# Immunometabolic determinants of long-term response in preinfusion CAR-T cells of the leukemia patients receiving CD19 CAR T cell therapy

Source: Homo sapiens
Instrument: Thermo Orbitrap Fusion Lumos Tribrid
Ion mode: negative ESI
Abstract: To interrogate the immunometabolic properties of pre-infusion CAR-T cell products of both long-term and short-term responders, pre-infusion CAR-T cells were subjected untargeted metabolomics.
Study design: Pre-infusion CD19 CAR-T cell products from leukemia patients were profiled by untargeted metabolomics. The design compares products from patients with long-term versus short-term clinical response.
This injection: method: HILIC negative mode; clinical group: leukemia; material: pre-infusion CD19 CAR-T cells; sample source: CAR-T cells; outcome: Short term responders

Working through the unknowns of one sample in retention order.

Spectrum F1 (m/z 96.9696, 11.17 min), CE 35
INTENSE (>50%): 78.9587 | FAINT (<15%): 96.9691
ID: Best ion formula, uncertain: CH2ClO3-. Another ion of the same compound would help confirm this.
Peak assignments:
  78.9587: CClO2-
  96.9691: CH2ClO3- precursor

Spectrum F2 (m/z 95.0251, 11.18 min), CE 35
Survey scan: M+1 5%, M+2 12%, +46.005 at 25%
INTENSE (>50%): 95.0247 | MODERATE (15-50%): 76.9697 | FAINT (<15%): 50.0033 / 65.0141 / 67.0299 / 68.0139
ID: Ion C4H3N2O-, likely [M-H]- of C4H4N2O; structure open.
Possible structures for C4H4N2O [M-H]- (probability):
  33% Pyrimidone, Oc1ncccn1
  6% 1H-imidazole-5-carbaldehyde, O=Cc1cnc[nH]1
  5% 2-Hydroxypyrazine, O=c1cncc[nH]1
  5% 1H-pyrimidin-6-one, O=c1ccnc[nH]1
  51% something else
Peak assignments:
  50.0033: C3N-
  65.0141: C3HN2-
  67.0299: C3H3N2-
  68.0139: C3H2NO-
  95.0247: C4H3N2O- precursor

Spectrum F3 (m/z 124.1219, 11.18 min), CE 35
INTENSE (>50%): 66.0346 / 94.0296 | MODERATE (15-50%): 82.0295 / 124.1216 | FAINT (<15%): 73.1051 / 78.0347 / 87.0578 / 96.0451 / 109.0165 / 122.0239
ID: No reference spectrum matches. Formula: undetermined. The spectrum may be mixed.

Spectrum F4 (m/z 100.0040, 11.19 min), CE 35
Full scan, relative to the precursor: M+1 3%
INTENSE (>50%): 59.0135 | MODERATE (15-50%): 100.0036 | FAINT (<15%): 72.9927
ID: The ion is C3H2NO3-. Much of the strong signal is not assigned to this ion.

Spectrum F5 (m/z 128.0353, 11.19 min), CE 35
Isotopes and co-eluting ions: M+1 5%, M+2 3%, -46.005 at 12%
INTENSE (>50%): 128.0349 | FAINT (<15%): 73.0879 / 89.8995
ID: The ion is C5H6NO3-. A better scan would help confirm this.

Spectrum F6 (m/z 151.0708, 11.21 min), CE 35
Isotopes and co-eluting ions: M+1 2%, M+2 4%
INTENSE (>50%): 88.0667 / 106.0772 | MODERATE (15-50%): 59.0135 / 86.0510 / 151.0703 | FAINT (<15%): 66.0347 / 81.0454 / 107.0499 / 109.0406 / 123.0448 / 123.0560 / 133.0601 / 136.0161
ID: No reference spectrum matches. Formula: undetermined. Low-mass fragments fit 59.0135 C2H3O2-.

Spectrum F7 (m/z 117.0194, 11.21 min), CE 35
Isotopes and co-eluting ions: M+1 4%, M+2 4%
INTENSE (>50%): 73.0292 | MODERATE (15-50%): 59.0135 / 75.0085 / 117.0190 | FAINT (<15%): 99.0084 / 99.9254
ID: [M-H]- of C4H6O4; best candidate, uncertain: Succinic acid, O=C(O)CCC(=O)O.
Possible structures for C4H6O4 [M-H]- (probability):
  63% Succinic acid, O=C(O)CCC(=O)O
  37% something else
Peak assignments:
  59.0135: C2H3O2-
  73.0292: C3H5O2-
  75.0085: C2H3O3-
  99.0084: C4H3O3-
  117.0190: C4H5O4- precursor

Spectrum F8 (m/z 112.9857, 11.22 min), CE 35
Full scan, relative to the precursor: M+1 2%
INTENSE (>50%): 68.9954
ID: Likely Trifluoroacetic acid, O=C(O)C(F)(F)F (C2HF3O2, [M-H]-). Class: Carboxylic acids and derivatives. A better scan would help confirm this.
Possible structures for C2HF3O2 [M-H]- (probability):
  77% Trifluoroacetic acid, O=C(O)C(F)(F)F
  23% something else
Peak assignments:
  68.9954: CF3-

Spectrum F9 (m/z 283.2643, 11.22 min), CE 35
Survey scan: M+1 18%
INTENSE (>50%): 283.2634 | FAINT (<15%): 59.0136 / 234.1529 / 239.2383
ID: Ion C18H35O2-, likely [M-H]- of C18H36O2; structure open.
Possible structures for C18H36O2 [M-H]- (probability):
  37% Palmityl acetate, CCCCCCCCCCCCCCCCOC(C)=O
  7% 2-(4,4-dimethylpentan-2-yl)-5,7,7-trimethyloctanoic acid, CC(CCC(C(=O)O)C(C)CC(C)(C)C)CC(C)(C)C
  4% 14-methylpentadecyl acetate, CC(=O)OCCCCCCCCCCCCCC(C)C
  52% something else
Peak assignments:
  59.0136: C2H3O2-
  239.2383: C16H31O-
  283.2634: C18H35O2- precursor

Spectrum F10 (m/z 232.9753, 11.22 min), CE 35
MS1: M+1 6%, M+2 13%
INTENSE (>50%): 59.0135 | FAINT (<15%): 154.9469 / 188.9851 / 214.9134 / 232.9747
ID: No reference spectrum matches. Formula: undetermined. Mass differences fit CO2 to 188.9851. Low-mass fragments fit 59.0135 C2H3O2-.

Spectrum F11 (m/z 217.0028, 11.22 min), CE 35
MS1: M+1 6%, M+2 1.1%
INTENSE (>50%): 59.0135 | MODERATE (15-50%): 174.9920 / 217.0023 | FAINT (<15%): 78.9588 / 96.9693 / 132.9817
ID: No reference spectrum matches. Formula: undetermined. Mass differences fit C2H2O to 174.9920. Low-mass fragments fit 59.0135 C2H3O2-.

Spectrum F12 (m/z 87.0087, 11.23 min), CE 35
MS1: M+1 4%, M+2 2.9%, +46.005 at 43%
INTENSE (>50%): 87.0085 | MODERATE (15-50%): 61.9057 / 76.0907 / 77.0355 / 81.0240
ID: The ion is C3H3O3-.

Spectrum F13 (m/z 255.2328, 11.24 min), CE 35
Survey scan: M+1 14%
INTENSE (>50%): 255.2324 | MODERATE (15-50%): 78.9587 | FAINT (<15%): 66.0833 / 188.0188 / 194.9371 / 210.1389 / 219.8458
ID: Best ion formula, uncertain: C16H31O2-.

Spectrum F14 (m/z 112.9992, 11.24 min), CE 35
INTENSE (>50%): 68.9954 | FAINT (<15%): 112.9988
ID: The ion is C3HN2O3-. Much of the strong signal is not assigned to this ion. The spectrum may be mixed.

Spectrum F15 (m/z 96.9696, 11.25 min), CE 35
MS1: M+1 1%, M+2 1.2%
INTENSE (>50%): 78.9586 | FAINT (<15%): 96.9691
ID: Best ion formula, uncertain: CH2ClO3-. Another ion of the same compound would help confirm this.
Peak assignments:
  78.9586: CClO2-
  96.9691: CH2ClO3- precursor
